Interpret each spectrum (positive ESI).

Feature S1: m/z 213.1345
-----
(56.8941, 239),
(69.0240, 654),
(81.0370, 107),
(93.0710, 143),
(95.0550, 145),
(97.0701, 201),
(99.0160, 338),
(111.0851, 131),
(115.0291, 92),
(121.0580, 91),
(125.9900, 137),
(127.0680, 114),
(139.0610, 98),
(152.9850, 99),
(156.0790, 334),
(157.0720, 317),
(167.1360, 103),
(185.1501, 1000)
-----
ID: Neutral losses: C4H8 to 157.0720. Retention 3392 s.

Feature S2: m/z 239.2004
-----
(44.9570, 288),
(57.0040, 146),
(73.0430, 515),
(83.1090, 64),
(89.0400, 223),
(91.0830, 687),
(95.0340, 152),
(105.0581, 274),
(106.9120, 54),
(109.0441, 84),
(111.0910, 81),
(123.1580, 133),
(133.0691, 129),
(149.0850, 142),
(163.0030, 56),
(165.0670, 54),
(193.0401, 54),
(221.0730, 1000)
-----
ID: Ion formula probably C15H27O2+. Much of the strong signal is not assigned to this ion. Retention 3396 s.

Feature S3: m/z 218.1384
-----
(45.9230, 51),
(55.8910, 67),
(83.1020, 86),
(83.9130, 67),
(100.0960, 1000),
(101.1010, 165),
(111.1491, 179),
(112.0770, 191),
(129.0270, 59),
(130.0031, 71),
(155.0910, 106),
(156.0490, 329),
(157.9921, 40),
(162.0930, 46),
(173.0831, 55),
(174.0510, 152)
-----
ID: Ion formula probably C10H20NO4+. A better scan would help confirm this. Retention 3393 s.

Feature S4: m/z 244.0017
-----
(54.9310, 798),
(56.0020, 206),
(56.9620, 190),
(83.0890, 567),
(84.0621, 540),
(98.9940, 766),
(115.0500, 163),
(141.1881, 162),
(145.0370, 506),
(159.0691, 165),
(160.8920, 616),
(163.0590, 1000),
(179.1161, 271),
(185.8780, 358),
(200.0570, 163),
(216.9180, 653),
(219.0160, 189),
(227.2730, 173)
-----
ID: Unknown. Retention 3391 s.

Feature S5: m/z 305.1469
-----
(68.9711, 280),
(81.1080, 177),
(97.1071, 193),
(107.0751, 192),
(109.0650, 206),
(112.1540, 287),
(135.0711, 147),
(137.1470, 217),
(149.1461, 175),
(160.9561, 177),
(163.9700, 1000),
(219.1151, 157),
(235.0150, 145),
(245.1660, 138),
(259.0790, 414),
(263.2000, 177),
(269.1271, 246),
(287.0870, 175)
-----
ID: Ion formula probably C14H22N2NaO4+. Another ion of the same compound would help confirm this. Much of the strong signal is not assigned to this ion. Retention 3391 s.

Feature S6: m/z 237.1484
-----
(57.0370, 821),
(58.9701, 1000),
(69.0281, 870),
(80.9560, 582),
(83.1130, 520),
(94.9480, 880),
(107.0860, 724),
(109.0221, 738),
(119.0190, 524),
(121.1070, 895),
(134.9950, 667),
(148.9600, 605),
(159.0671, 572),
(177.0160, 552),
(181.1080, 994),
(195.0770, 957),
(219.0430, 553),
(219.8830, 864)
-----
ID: Ion formula probably C14H21O3+. Much of the strong signal is not assigned to this ion. Retention 3390 s.

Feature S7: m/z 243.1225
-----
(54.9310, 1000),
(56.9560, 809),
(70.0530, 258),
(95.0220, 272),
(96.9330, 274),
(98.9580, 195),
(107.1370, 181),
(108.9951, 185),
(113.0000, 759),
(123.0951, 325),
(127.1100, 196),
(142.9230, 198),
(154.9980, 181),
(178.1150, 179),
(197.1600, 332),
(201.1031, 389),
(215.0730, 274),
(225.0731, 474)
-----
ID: Ion formula probably C12H19O5+. Another ion of the same compound would help confirm this. Much of the strong signal is not assigned to this ion. Retention 3396 s.

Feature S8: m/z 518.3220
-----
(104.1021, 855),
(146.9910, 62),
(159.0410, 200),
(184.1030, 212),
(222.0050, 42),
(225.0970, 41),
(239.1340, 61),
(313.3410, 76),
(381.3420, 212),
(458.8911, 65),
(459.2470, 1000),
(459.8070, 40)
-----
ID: Tentatively the lipid LPC 16:0 (C24H50NO7P, [M+Na]+). Retention 3393 s.

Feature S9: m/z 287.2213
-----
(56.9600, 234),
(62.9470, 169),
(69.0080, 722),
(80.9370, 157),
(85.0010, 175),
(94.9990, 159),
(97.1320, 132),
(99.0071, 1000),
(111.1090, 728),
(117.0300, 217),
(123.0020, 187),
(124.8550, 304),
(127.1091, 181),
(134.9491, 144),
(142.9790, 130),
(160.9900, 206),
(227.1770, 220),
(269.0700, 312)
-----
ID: Ion formula probably C16H31O4+. Much of the strong signal is not assigned to this ion. Retention 3391 s.

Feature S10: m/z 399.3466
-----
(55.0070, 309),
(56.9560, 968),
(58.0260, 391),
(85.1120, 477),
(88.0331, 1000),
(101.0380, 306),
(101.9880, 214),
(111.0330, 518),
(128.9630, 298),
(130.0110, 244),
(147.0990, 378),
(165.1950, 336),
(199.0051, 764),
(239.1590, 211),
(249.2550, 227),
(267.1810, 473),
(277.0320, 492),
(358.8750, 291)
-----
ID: Ion formula probably C24H47O4+. A better scan would help confirm this. Much of the strong signal is not assigned to this ion. Retention 3392 s.

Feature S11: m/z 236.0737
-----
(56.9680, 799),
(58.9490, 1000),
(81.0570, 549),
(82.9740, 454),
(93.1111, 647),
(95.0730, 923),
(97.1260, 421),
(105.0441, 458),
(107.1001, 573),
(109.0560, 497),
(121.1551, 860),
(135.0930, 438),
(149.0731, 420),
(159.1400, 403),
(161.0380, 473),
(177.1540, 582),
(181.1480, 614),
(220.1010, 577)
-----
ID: Not annotated. Retention 3391 s.

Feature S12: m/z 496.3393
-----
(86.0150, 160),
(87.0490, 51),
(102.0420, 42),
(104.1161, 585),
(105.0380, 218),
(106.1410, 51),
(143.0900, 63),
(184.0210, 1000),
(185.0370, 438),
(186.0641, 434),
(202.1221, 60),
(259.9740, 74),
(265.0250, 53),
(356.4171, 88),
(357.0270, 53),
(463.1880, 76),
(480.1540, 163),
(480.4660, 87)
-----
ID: Ion formula probably C24H51NO7P+. A better scan would help confirm this. Much of the strong signal is not assigned to this ion. Retention 3394 s.

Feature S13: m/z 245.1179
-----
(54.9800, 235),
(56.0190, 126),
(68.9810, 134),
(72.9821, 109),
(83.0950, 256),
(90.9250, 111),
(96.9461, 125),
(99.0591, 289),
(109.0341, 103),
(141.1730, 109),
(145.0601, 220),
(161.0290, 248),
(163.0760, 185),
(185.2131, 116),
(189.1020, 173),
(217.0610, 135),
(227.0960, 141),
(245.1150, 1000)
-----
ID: Neutral losses: C6H10O4 to 99.0591. Retention 3390 s.

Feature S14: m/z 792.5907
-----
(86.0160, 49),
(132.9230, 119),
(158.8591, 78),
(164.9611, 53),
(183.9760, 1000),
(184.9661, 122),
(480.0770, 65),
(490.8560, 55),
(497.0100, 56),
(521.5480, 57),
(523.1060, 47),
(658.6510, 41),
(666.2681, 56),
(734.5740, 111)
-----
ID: Probably PC 38:4, C46H84NO8P, as [M+H-H2O]+. Confidence 0.74. Retention 3393 s.

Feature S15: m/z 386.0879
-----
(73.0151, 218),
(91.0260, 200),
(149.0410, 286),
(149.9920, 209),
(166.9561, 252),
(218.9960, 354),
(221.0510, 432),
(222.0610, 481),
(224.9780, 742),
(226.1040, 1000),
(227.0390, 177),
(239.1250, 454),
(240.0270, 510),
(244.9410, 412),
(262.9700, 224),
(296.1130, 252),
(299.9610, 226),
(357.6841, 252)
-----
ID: Candidate ion formulas, none certain: C17H16ClF3N3O2+ (score 0.35, explains 60%). Retention 3394 s.

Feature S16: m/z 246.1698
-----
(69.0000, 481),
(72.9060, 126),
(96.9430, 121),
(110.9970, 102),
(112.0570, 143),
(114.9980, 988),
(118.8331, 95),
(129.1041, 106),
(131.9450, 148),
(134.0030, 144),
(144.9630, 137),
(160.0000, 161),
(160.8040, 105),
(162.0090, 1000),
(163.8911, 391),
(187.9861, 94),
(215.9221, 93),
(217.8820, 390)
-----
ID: Ion formula probably C12H24NO4+. A better scan would help confirm this. Much of the strong signal is not assigned to this ion. Retention 3395 s.

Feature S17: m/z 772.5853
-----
(148.8940, 78),
(166.9530, 89),
(184.1111, 1000) "C13H14N+",
(221.1921, 100),
(225.0680, 159),
(239.0230, 225),
(281.1120, 64),
(295.1601, 58),
(299.1031, 90) "C14H20O5P+",
(369.0361, 93)
-----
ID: Ion formula probably C43H83NO8P+. Likely class: Glycerophospholipids. Confidence 0.79. Retention 3394 s.

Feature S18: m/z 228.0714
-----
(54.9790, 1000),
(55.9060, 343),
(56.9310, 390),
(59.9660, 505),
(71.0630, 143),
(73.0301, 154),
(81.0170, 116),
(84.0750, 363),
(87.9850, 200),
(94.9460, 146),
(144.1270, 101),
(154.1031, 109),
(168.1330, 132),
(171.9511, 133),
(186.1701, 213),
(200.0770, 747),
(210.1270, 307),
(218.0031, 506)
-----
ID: Neutral losses: CO to 200.0770. Retention 3391 s.

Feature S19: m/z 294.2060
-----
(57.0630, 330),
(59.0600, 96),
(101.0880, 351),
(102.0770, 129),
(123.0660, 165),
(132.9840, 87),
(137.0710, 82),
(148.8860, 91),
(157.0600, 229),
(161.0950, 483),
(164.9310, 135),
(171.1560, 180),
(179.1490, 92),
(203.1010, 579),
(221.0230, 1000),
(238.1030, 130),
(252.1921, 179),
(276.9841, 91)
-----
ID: Ion formula probably C17H28NO3+. Much of the strong signal is not assigned to this ion. Retention 3393 s.

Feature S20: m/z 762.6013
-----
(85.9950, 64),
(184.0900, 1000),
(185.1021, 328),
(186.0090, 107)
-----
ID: Ion formula probably C42H85NO8P+. Retention 3391 s.

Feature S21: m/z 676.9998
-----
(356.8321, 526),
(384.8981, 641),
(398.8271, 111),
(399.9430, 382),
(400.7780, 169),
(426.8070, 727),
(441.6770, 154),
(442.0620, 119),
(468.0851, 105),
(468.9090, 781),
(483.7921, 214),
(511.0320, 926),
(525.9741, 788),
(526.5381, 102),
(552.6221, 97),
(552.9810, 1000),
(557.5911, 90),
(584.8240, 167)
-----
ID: Reads as inorganic or metal-containing ion. Confidence 0.65. Retention 3394 s.

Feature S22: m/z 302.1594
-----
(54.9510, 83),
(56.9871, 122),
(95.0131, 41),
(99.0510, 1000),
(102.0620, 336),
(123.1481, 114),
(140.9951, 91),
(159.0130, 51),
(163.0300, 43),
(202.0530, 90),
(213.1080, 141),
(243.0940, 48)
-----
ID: Composition C14H24NO6+; not identified further. A better scan would help confirm this. Much of the strong signal is not assigned to this ion. Retention 3393 s.

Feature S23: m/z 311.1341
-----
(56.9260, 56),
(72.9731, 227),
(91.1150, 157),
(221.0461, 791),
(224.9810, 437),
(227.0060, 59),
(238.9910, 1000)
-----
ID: Reads as siloxane background ion. A better scan would help confirm this. Confidence 0.93. Retention 3393 s.

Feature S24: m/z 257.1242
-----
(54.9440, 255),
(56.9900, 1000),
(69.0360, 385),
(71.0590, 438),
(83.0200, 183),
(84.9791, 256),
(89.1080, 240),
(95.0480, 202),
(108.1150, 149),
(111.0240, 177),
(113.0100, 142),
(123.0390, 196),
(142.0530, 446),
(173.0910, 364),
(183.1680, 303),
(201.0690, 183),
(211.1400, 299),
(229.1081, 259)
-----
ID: No confident match or formula. Retention 3392 s.

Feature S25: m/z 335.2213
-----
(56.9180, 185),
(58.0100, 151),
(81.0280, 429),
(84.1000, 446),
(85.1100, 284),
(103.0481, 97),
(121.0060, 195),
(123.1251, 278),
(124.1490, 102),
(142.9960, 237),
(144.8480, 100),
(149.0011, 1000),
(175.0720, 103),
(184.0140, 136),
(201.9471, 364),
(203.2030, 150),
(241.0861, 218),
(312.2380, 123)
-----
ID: No annotation. Retention 3394 s.

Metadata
Organism or sample type: Homo sapiens
Instrument: Orbitrap Eclipse
Study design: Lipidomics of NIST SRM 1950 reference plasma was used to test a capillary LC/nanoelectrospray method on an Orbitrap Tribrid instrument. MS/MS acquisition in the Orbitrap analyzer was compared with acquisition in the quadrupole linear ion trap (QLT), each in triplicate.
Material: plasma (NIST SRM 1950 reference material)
Method: MS/MS in quadrupole linear ion trap
Study: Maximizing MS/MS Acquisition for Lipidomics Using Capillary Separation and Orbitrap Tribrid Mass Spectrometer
